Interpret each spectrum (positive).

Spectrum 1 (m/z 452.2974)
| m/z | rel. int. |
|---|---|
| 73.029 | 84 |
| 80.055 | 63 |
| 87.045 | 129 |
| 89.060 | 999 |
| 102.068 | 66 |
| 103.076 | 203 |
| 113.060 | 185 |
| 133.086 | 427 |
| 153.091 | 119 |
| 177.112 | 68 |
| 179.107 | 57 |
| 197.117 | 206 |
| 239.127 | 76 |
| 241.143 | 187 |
Low-mass fragments fit 113.060 C6H9O2+, 103.076 C5H11O2+, 89.060 C4H9O2+, 87.045 C4H7O2+, 73.029 C3H5O2+. Possible markers: 89.060 (polyethylene glycol unit). Formula: undetermined. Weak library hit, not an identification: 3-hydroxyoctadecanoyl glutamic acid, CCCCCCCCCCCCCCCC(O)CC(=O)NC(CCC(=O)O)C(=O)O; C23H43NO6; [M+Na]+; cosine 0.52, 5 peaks. Retention time: 357 s.

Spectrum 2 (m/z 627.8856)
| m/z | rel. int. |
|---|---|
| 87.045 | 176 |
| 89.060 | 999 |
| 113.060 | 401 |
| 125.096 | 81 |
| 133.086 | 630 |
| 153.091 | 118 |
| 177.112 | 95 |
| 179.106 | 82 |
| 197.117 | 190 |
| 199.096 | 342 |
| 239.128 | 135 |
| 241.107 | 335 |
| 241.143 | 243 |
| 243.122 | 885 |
Low-mass fragments fit 113.060 C6H9O2+, 89.060 C4H9O2+, 87.045 C4H7O2+. Possible markers: 89.060 (polyethylene glycol unit). Formula: undetermined. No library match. Retention time: 357 s.

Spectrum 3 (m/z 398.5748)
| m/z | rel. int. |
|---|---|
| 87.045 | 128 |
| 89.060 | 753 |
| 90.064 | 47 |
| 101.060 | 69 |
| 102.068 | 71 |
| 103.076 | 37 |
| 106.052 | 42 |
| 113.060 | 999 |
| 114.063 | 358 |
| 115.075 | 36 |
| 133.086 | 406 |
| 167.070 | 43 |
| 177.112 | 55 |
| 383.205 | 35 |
Low-mass fragments fit 113.060 C6H9O2+, 101.060 C5H9O2+, 89.060 C4H9O2+, 87.045 C4H7O2+. Possible markers: 89.060 (polyethylene glycol unit). Formula: undetermined. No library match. Retention time: 357 s.

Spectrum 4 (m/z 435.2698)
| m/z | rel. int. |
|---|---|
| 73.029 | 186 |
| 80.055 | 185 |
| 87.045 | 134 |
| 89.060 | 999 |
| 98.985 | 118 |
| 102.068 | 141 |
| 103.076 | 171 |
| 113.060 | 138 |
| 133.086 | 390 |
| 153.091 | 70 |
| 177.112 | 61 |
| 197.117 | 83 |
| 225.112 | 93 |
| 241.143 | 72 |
Low-mass fragments fit 113.060 C6H9O2+, 103.076 C5H11O2+, 89.060 C4H9O2+, 87.045 C4H7O2+, 73.029 C3H5O2+. Possible markers: 89.060 (polyethylene glycol unit). Formula: undetermined. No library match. Retention time: 357 s.

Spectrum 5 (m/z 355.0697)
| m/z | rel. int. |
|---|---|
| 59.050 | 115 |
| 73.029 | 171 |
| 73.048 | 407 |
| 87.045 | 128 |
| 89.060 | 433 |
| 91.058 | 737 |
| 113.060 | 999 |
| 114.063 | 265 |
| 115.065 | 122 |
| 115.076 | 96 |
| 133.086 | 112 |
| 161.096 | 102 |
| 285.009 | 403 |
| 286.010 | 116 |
Low-mass fragments fit 113.060 C6H9O2+, 89.060 C4H9O2+, 87.045 C4H7O2+, 73.029 C3H5O2+, 59.050 C3H7O+. Possible markers: 89.060 (polyethylene glycol unit). Formula: undetermined. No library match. Retention time: 357 s.

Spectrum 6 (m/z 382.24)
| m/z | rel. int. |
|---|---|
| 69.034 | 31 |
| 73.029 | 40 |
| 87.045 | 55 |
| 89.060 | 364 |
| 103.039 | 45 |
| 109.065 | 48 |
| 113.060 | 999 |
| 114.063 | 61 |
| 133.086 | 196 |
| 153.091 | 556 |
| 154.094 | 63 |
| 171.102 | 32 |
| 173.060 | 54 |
Low-mass fragments fit 113.060 C6H9O2+, 89.060 C4H9O2+, 87.045 C4H7O2+. Possible markers: 89.060 (polyethylene glycol unit). Formula: undetermined. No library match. Retention time: 357 s.

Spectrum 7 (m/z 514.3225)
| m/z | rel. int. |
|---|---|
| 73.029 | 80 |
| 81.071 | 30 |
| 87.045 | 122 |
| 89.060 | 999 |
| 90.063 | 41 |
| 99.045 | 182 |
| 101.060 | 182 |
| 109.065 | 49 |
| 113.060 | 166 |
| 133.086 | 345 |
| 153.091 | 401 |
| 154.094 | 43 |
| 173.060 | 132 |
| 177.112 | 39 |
Low-mass fragments fit 113.060 C6H9O2+, 101.060 C5H9O2+, 99.045 C5H7O2+, 89.060 C4H9O2+, 87.045 C4H7O2+, 73.029 C3H5O2+. Possible markers: 89.060 (polyethylene glycol unit). Formula: undetermined. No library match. Retention time: 358 s.

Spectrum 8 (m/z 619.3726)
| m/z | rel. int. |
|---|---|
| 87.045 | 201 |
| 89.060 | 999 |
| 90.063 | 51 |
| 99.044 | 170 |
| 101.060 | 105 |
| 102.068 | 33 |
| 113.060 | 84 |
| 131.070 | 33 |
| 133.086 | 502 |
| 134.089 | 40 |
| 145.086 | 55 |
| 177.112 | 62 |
C27H56NO14+; most likely C27H52O14 as [M+NH4]+. No structure assigned. What was isolated is the M+1 isotope of that ion. Retention time: 358 s.

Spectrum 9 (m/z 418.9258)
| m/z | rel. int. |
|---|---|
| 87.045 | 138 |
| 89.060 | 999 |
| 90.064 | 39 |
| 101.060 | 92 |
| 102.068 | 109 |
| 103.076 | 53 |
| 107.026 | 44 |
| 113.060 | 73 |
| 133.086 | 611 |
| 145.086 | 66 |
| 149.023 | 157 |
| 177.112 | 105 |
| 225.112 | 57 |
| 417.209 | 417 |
Low-mass fragments fit 113.060 C6H9O2+, 103.076 C5H11O2+, 101.060 C5H9O2+, 89.060 C4H9O2+, 87.045 C4H7O2+. Possible markers: 89.060 (polyethylene glycol unit). Formula: undetermined. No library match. Retention time: 358 s.

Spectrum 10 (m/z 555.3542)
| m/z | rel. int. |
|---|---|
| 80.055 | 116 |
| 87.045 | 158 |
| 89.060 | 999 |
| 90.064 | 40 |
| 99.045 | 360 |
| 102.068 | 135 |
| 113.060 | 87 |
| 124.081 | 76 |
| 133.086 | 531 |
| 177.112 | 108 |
Low-mass fragments fit 113.060 C6H9O2+, 99.045 C5H7O2+, 89.060 C4H9O2+, 87.045 C4H7O2+. Possible markers: 89.060 (polyethylene glycol unit). Formula: undetermined. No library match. Retention time: 358 s.

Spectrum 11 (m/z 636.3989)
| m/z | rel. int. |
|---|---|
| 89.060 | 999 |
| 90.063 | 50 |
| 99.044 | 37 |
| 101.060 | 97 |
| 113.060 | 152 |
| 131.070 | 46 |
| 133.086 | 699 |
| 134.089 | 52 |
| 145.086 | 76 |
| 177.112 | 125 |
Low-mass fragments fit 113.060 C6H9O2+, 101.060 C5H9O2+, 89.060 C4H9O2+. Possible markers: 89.060 (polyethylene glycol unit). Formula: undetermined. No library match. Retention time: 358 s.

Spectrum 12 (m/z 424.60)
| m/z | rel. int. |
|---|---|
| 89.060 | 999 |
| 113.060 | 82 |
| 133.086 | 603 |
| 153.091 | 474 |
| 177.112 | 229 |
Low-mass fragments fit 113.060 C6H9O2+, 89.060 C4H9O2+. Possible markers: 89.060 (polyethylene glycol unit). Formula: undetermined. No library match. Retention time: 358 s.

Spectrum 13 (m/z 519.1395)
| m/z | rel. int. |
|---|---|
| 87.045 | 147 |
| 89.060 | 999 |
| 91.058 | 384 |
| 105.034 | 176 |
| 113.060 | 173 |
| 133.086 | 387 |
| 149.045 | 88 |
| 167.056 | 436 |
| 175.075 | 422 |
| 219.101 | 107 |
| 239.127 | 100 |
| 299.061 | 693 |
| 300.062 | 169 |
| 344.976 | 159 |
Likely metal adduct ion. Retention time: 359 s.

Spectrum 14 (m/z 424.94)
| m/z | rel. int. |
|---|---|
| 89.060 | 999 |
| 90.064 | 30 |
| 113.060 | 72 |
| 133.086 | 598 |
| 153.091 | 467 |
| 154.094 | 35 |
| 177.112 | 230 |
Low-mass fragments fit 113.060 C6H9O2+, 89.060 C4H9O2+. Possible markers: 89.060 (polyethylene glycol unit). Formula: undetermined. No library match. Retention time: 359 s.

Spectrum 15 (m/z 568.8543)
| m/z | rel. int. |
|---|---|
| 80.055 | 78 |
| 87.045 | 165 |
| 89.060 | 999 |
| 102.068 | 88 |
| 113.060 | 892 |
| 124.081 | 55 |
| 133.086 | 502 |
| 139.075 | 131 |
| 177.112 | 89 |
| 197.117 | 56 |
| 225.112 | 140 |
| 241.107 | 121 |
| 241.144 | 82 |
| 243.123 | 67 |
Low-mass fragments fit 113.060 C6H9O2+, 89.060 C4H9O2+, 87.045 C4H7O2+. Possible markers: 89.060 (polyethylene glycol unit). Formula: undetermined. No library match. Retention time: 359 s.

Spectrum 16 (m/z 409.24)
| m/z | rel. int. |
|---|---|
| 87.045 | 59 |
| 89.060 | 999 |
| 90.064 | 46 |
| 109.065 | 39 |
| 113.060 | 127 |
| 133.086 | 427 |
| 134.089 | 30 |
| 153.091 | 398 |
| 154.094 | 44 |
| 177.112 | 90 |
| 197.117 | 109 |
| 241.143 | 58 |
Low-mass fragments fit 113.060 C6H9O2+, 89.060 C4H9O2+, 87.045 C4H7O2+. Possible markers: 89.060 (polyethylene glycol unit). Formula: undetermined. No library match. Retention time: 359 s.

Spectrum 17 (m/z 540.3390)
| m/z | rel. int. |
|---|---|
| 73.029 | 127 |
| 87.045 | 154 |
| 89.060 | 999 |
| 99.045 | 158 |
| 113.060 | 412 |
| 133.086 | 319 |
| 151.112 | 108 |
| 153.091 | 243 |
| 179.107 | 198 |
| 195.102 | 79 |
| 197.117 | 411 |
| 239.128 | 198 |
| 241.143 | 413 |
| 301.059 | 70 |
Low-mass fragments fit 113.060 C6H9O2+, 99.045 C5H7O2+, 89.060 C4H9O2+, 87.045 C4H7O2+, 73.029 C3H5O2+. Possible markers: 89.060 (polyethylene glycol unit). Formula: undetermined. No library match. Retention time: 363 s.

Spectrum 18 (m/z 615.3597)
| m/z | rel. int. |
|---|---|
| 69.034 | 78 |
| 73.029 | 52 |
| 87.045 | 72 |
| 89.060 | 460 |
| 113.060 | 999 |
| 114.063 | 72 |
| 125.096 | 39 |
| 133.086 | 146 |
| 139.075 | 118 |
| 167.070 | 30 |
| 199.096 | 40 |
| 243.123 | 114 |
Low-mass fragments fit 113.060 C6H9O2+, 89.060 C4H9O2+, 87.045 C4H7O2+, 73.029 C3H5O2+, 69.034 C4H5O+. Possible markers: 89.060 (polyethylene glycol unit). Formula: undetermined. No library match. Retention time: 365 s.

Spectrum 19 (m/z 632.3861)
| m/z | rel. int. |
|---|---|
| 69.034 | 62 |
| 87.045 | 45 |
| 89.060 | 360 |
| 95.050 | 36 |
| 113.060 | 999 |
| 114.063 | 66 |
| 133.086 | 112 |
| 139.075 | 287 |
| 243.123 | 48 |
Low-mass fragments fit 113.060 C6H9O2+, 89.060 C4H9O2+, 69.034 C4H5O+. Possible markers: 89.060 (polyethylene glycol unit). Formula: undetermined. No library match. Retention time: 367 s.

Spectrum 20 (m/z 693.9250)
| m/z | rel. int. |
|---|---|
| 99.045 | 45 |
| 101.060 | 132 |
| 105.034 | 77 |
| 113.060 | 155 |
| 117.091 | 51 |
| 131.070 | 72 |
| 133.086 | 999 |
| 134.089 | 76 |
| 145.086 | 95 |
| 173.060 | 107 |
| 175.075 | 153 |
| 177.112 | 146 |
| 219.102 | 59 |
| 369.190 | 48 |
Low-mass fragments fit 117.091 C6H13O2+, 113.060 C6H9O2+, 101.060 C5H9O2+. Formula: undetermined. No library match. Retention time: 368 s.

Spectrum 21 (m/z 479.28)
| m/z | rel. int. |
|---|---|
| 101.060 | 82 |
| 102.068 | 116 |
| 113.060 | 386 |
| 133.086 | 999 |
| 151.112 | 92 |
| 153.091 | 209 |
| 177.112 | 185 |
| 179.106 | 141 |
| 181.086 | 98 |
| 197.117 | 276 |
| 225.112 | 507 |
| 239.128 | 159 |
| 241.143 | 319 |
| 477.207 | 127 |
Low-mass fragments fit 113.060 C6H9O2+, 101.060 C5H9O2+. Formula: undetermined. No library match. Retention time: 369 s.

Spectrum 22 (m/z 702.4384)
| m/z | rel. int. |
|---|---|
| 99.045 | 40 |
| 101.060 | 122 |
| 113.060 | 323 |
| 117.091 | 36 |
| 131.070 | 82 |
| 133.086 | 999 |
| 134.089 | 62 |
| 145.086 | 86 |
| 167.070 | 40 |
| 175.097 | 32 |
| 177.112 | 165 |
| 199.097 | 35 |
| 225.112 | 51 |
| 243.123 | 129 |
Low-mass fragments fit 113.060 C6H9O2+, 101.060 C5H9O2+. Formula: undetermined. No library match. Retention time: 370 s.

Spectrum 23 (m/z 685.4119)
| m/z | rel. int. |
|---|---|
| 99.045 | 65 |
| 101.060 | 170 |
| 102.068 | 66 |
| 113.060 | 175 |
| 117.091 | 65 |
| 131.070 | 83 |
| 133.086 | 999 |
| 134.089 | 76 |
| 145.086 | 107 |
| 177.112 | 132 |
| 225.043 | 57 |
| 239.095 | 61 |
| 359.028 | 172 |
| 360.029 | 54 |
Low-mass fragments fit 117.091 C6H13O2+, 113.060 C6H9O2+, 101.060 C5H9O2+, 99.045 C5H7O2+. Formula: undetermined. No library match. Retention time: 370 s.

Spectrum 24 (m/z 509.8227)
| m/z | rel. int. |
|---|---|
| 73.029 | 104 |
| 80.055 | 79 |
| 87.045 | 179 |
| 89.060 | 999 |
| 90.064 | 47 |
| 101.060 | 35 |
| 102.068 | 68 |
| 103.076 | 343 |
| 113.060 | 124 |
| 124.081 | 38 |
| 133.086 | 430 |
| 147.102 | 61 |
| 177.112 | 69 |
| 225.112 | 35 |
Low-mass fragments fit 113.060 C6H9O2+, 103.076 C5H11O2+, 89.060 C4H9O2+, 87.045 C4H7O2+, 73.029 C3H5O2+. Possible markers: 89.060 (polyethylene glycol unit). Formula: undetermined. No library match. Retention time: 370 s.

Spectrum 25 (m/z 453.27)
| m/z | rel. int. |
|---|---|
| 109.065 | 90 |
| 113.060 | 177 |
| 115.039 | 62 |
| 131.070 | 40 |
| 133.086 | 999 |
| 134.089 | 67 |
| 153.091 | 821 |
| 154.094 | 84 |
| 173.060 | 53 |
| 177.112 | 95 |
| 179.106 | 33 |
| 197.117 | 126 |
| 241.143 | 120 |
Low-mass fragments fit 115.039 C5H7O3+, 113.060 C6H9O2+, 109.065 C7H9O+. Formula: undetermined. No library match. Retention time: 371 s.

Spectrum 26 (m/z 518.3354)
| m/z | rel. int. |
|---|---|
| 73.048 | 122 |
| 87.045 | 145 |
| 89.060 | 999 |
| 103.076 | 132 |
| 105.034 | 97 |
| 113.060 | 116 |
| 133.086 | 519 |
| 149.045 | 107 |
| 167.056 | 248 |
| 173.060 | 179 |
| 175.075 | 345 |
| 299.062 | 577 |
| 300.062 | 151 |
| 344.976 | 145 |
Low-mass fragments fit 113.060 C6H9O2+, 103.076 C5H11O2+, 89.060 C4H9O2+, 87.045 C4H7O2+. Possible markers: 89.060 (polyethylene glycol unit). Formula: undetermined. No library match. Retention time: 371 s.

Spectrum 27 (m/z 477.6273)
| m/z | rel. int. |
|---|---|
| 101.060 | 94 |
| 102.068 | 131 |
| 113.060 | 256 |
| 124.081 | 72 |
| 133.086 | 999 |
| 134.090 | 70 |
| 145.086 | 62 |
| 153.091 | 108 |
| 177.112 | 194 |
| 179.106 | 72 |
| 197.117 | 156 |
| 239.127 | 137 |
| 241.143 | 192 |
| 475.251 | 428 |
Low-mass fragments fit 113.060 C6H9O2+, 101.060 C5H9O2+. Formula: undetermined. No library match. Retention time: 371 s.

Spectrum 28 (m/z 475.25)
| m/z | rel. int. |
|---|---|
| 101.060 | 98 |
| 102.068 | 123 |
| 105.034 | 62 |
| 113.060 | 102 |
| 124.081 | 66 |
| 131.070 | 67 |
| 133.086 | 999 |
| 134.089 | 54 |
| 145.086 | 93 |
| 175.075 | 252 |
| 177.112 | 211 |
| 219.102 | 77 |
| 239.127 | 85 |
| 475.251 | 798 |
Low-mass fragments fit 113.060 C6H9O2+, 101.060 C5H9O2+. Formula: undetermined. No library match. Retention time: 372 s.

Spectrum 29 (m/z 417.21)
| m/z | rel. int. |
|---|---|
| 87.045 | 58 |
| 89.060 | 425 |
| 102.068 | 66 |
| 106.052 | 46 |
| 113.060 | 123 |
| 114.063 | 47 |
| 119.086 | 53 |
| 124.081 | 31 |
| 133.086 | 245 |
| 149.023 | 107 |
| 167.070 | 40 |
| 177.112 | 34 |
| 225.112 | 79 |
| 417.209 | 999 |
Low-mass fragments fit 119.086 C9H11+, 113.060 C6H9O2+, 89.060 C4H9O2+, 87.045 C4H7O2+. Possible markers: 89.060 (polyethylene glycol unit). Formula: undetermined. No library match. Retention time: 372 s.

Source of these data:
Source: Theonella swinhoei
Instrument: Q Exactive
Preparation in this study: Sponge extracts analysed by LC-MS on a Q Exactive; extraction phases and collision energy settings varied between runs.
Dataset: Theonella swinhoei (white chemotype)
